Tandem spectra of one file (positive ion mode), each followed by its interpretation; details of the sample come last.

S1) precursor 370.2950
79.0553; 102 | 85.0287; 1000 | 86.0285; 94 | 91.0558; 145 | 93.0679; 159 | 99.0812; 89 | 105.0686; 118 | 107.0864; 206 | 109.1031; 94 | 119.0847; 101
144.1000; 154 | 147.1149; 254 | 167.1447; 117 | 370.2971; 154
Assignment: The ion is C21H40NO4+. RT 6.8 min.

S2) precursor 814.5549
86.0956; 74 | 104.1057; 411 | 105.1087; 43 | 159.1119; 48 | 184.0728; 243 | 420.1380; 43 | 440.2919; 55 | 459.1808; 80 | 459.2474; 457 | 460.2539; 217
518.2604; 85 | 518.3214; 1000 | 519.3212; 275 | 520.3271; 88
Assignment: Best ion formula, uncertain: C44H81NO10P+. This scan alone may not settle the call. (p = 0.80). RT 6.7 min.
Ranked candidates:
- p-isopgf2-pc, CCCCCCCCCCCCCCCC(=O)OCC(COP(=O)([O-])OCC[N+](C)(C)C)OC(=O)CCCC=CCC1C(O)CC(O)C1C=CC(O)CCCCC as [M+H-H2O]+ (4%)
- CCCCCCCCCCCCCCC=COCC(COP(=O)([O-])OCC[N+](C)(C)C)OC(=O)CCCC=CCC1C(O)CC(=O)C1C=CC(O)CCCCC as [M+H]+ (3%)
- other (93%)

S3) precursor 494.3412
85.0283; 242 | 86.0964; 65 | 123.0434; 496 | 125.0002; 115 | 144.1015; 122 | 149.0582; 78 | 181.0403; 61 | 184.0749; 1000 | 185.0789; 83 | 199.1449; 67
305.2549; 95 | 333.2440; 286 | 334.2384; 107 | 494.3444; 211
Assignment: Low-mass fragments fit 86.0964 C5H12N+, 85.0283 C4H5O2+. No formula scored well. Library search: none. RT 6.2 min.

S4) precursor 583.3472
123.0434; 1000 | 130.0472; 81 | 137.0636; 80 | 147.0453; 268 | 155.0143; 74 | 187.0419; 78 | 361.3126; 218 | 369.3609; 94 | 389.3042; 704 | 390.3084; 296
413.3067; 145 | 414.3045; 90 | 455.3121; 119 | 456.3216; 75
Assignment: Likely formula C31H50O10 ([M+H]+, ion C31H51O10+). This scan alone may not settle the call. (p = 0.87). RT 6.9 min.

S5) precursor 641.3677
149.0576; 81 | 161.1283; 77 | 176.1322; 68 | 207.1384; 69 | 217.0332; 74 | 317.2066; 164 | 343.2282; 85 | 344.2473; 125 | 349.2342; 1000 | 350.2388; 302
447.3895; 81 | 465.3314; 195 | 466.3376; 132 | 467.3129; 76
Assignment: No formula scored well. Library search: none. RT 7.0 min.

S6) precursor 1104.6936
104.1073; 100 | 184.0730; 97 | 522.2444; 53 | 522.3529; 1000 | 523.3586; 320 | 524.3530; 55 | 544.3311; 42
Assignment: Best ion formula, uncertain: C56H104N3O14P2+. This ion alone may not settle the call. Much of the strong signal is not assigned to this ion. RT 6.9 min.

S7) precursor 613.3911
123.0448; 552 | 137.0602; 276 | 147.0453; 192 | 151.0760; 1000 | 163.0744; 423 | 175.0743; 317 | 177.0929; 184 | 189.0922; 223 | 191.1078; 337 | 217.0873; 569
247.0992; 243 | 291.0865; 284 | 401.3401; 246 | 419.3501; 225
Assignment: Low-mass fragments fit 151.0760 C9H11O2+, 137.0602 C8H9O2+, 123.0448 C7H7O2+. No formula scored well. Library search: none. RT 6.6 min.

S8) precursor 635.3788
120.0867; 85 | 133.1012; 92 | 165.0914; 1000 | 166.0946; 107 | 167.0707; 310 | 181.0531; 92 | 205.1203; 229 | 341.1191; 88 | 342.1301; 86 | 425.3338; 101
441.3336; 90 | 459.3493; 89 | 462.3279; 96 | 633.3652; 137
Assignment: Low-mass fragments fit 133.1012 C10H13+. No formula scored well. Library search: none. RT 6.1 min.

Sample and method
Organism or sample type: Mus musculus
Mass spectrometer: maXis
Preparation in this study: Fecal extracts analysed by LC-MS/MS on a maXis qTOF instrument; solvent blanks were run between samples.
Sample: treatment: antibiotics (ampicillin, vancomycin, neomycin, metronidazole) and bile acid gavage; method: maXis qTOF, LC-MS/MS; material: feces
Study: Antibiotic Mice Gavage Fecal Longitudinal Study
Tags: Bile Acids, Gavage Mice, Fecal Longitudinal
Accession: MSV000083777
